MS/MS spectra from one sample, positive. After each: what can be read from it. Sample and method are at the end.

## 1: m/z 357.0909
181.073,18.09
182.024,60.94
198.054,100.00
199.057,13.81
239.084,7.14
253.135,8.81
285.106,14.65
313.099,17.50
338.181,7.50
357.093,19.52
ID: [M+Na]+ of C16H18N2O4S; a weak lead is Penicillin G, CC1(C)SC2C(NC(=O)Cc3ccccc3)C(=O)N2C1C(=O)O or something close to it. RT = 218 s.
Annotated peaks: 313.099 C15H18N2NaO2S+ (loss of CO2); 253.135 C16H17N2O+ (loss of HNaO3S)
Candidates for C16H18N2O4S [M+Na]+, with the chance of each: Penicillin G, CC1(C)SC2C(NC(=O)Cc3ccccc3)C(=O)N2C1C(=O)O: 0.58; not listed: 0.42

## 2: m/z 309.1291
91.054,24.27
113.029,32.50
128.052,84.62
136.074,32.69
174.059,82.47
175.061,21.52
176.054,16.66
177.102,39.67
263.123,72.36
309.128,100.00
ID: Likely benzylpenilloic acid, CC1(C)SC(CNC(=O)Cc2ccccc2)NC1C(=O)O (C15H20N2O3S, [M+H]+). RT = 171 s.
Annotated peaks: 309.128 precursor; 177.102 C10H13N2O+ (loss of C5H8O2S); 176.054 C10H10NS+ (loss of C5H11NO3); 174.059 C7H12NO2S+ (*CC1NC(C(=O)O)C(C)(C)S1); 136.074 C8H10NO+ (*NC(=O)Cc1ccccc1); 128.052 C6H10NS+ (loss of C9H11NO3); 91.054 C7H7+ benzyl/tropylium
Candidates for C15H20N2O3S [M+H]+, with the chance of each: benzylpenilloic acid, CC1(C)SC(CNC(=O)Cc2ccccc2)NC1C(=O)O: 0.72; not listed: 0.28

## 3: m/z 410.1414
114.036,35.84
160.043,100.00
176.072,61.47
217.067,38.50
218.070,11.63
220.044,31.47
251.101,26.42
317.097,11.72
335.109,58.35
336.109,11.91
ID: Ion C18H24N3O6S+, likely [M+H]+ of C18H23N3O6S; structure open. Likely class: Carboxylic acids and derivatives. RT = 176 s.
Annotated peaks: 251.101 C12H15N2O4+ (loss of C6H9NO2S); 220.044 C11H10NO2S+ (loss of C7H14N2O4); 176.072 C7H14NO2S+; 160.043 C6H10NO2S+; 114.036 C5H8NS+
Candidates for C18H23N3O6S [M+H]+, with the chance of each: CC1(C)SC(C(NC(=O)Cc2ccccc2)C(=O)NCC(=O)O)NC1C(=O)O (in silico): 0.22; not listed: 0.78

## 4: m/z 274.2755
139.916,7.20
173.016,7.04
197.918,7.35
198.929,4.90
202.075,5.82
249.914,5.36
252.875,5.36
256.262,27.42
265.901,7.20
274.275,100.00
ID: Tentative composition C16H36NO2+. RT = 270 s

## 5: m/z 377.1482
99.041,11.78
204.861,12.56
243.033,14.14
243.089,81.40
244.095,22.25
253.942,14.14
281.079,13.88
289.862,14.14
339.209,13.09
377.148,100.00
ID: Tentatively Riboflavin, Cc1cc2nc3c(=O)[nH]c(=O)nc-3n(CC(O)C(O)C(O)CO)c2cc1C (C17H20N4O6, [M+H]+). RT = 144 s.
Annotated peaks: 243.089 C12H11N4O2+ (loss of C5H10O4); 243.033 C7H7N4O6+ (loss of C10H14)
Candidates for C17H20N4O6 [M+H]+, with the chance of each: Riboflavin, Cc1cc2nc3c(=O)[nH]c(=O)nc-3n(CC(O)C(O)C(O)CO)c2cc1C: 0.58; not listed: 0.42

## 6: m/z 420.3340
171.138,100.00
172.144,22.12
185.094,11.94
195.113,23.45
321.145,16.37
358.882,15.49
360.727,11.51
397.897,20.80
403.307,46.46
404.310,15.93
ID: Tentatively Triethylene glycol bis(2-ethylhexanoate), CCCCC(CC)C(=O)OCCOCCOCCOC(=O)C(CC)CCCC (C22H42O6, [M+NH4]+). RT = 439 s.
Annotated peaks: 403.307 C22H43O6+ (loss of NH3); 185.094 C13H13O+; 171.138 C10H19O2+
Candidates for C22H42O6 [M+NH4]+, with the chance of each: Triethylene glycol bis(2-ethylhexanoate), CCCCC(CC)C(=O)OCCOCCOCCOC(=O)C(CC)CCCC: 0.69; not listed: 0.31

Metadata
Mass spectrometer: maXis
Run details: blank or medium control
Study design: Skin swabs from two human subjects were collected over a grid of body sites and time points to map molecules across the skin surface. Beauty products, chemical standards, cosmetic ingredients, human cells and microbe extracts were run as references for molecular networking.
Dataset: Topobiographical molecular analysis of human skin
